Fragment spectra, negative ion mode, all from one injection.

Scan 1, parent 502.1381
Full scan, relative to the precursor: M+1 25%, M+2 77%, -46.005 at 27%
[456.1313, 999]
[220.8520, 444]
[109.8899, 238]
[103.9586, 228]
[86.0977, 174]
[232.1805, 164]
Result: Neutral losses: CH2O2 to 456.1313. RT 18.4 min. Energy setting: 25.

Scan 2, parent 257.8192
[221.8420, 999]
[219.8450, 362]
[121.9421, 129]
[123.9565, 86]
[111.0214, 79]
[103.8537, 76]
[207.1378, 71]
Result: Likely inorganic or metal-containing ion. (p = 0.65). RT 19.0 min. Energy setting: 25.

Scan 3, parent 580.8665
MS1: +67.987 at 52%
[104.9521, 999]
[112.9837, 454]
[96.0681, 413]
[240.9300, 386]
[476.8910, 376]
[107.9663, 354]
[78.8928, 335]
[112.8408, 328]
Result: Likely inorganic or metal-containing ion. (p = 0.65). RT 17.1 min. Energy setting: 25.

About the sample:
Organism or sample type: Homo sapiens
MS platform: Thermo Q Exactive Orbitrap
This injection: blank or medium control
Material: renal cancer cells
Method: negative ion mode
Genotype: control shRNA (shNC)
Medium: DMEM with 10% fetal bovine serum
Extract: methanol-chloroform lipid extraction
Strain: RCC4
Project: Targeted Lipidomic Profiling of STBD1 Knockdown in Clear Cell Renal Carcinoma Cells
